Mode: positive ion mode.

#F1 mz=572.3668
104.1086;0.043
367.3313;0.057
513.2946;0.537 C25H47NaO7P+ (C3H9N lost)
513.3388;0.024
531.2357;0.029
572.3665;1.000 C28H56NNaO7P+ (precursor)
Assignment: Ion C28H56NNaO7P+, likely [M+Na]+ of C28H56NO7P; structure open. Likely class: Glycerophospholipids. RT 2.6 min.

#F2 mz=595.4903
119.0824;0.047
219.1746;0.456 C15H23O+
279.2337;0.120
316.2039;0.084
391.3590;0.235 C26H47O2+
393.3753;0.066
401.1898;0.611
403.3452;0.176
405.3617;0.086
417.3352;0.058
419.3574;0.058
421.3801;0.107
435.3435;0.230
445.3728;0.050
523.4503;0.081 C36H59O2+ (H8O4 lost)
535.3127;0.161
535.3649;0.044
541.4624;0.127 C36H61O3+ (3 H2O lost)
559.4735;0.484 C36H63O4+ (2 H2O lost)
577.4820;1.000 C36H65O5+ (H2O lost)
578.4913;0.068
595.4844;0.654
Assignment: Ion C36H67O6+, likely [M+H]+ of C36H66O6; structure open. RT 2.5 min.

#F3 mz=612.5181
139.1146;0.035
185.1188;0.060
279.2316;0.136 C18H31O2+
357.3429;0.047
375.3625;0.084 C26H47O+
391.3568;0.208 C26H47O2+
393.3673;0.041
405.3705;0.107
405.3897;0.054
421.3634;0.033
435.3479;0.177
449.2609;0.120
463.3766;0.045
523.4471;0.034
525.3649;0.067
541.4650;0.108
546.3470;0.039
552.3672;0.111
559.4722;0.586 C36H63O4+ (2 H2O + NH3 lost)
577.4824;1.000 C36H65O5+ (H2O + NH3 lost)
595.4905;0.699 C36H67O6+ (NH3 lost)
612.5178;0.151 C36H70NO6+ (precursor)
Assignment: Ion C36H70NO6+, likely [M+NH4]+ of C36H66O6; structure open. RT 2.4 min.

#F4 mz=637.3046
337.0242;0.128 C11H15O8P2+
393.0864;0.133 C15H23O8P2+
469.1173;0.081 C21H27O8P2+ (C12H24 lost)
525.1798;0.354 C25H35O8P2+ (C8H16 lost)
581.2425;1.000 C29H43O8P2+ (C4H8 lost)
637.3044;0.925 C33H51O8P2+ (precursor)
Assignment: Tentative composition C33H51O8P2+. Another ion of the same compound would help confirm this. RT 2.6 min.

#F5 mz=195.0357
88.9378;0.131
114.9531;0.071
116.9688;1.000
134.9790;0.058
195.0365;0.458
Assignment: Reads as inorganic or metal-containing ion. RT 2.2 min.

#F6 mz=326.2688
57.0705;0.038
126.0571;0.057
264.2660;0.246
264.2809;0.164
296.2693;0.347
308.2596;1.000 C19H34NO2+ (H2O lost)
309.2354;0.177
Assignment: Tentative composition C19H36NO3+. RT 2.3 min.

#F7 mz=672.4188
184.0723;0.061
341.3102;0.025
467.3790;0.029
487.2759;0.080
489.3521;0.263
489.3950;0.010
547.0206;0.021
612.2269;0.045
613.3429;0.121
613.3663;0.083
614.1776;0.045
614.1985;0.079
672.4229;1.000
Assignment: Tentatively the lipid PC 25:1;O (C33H64NO9P, [M+Na]+). RT 2.3 min.

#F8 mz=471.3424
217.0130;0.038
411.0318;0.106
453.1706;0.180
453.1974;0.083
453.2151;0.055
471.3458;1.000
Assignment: Tentative composition C28H48NaO4+. Another ion of the same compound would help confirm this. RT 2.2 min.

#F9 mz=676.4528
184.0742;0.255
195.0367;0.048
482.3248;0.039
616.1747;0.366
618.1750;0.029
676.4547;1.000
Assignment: Tentative composition C35H67NO9P+. RT 2.5 min.

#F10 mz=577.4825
97.1055;0.028
139.1113;0.022 C9H15O+
185.1199;0.028
245.2276;0.017 C18H29+
277.2157;0.027 C18H29O2+
279.2306;0.064 C18H31O2+
375.3604;0.024 C26H47O+
391.3514;0.056
401.3405;0.036 C27H45O2+ (C9H20O3 lost)
403.3648;0.022
428.7553;0.141
435.3581;0.023
457.1737;0.015
463.3798;0.019 C29H51O4+ (C7H14O lost)
481.3446;0.016
523.4412;0.025
536.2658;0.017
541.4553;0.042
556.8724;0.044
559.3498;0.034
559.4711;0.367 C36H63O4+ (H2O lost)
577.4810;1.000 C36H65O5+ (precursor)
Assignment: Tentative composition C36H65O5+. RT 2.3 min.

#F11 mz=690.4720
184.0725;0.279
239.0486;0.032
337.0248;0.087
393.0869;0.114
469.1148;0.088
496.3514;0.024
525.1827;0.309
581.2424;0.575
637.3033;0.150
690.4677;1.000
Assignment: Tentative composition C36H69NO9P+. RT 2.6 min.

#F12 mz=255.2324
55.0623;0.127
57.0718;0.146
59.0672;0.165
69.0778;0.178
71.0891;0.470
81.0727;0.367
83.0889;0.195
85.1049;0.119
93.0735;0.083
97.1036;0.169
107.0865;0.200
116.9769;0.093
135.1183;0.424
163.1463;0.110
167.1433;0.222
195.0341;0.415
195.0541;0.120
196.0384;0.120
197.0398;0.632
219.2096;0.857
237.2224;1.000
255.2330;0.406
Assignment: Ion C16H31O2+, likely [M+H]+ of C16H30O2; structure open. RT 2.2 min.

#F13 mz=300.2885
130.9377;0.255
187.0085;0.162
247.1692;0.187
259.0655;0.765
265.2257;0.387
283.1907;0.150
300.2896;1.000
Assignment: Tentative composition C18H38NO2+. Much of the strong signal is not assigned to this ion. RT 2.5 min.

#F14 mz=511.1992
184.0709;0.079
390.9689;0.137
450.9702;0.035
450.9987;0.023
455.1357;0.684 C19H30NaO7P2+ (C4H8 lost)
511.1971;1.000 C23H38NaO7P2+ (precursor)
Assignment: Tentative composition C23H38NaO7P2+. Another ion of the same compound would help confirm this. RT 2.2 min.

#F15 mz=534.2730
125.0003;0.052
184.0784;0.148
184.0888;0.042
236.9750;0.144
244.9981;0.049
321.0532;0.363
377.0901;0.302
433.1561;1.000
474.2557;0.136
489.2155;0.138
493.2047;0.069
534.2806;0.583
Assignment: Mass differences fit C2H7N to 489.2155. Tentative formulas, best first: C25H46NO7P2+, score 0.15. RT 2.2 min.

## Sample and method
Organism or sample type: Homo sapiens
Study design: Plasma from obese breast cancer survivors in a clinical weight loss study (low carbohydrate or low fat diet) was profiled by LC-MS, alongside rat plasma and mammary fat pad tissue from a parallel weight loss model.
Material: plasma
Method: QTOF positive mode
Data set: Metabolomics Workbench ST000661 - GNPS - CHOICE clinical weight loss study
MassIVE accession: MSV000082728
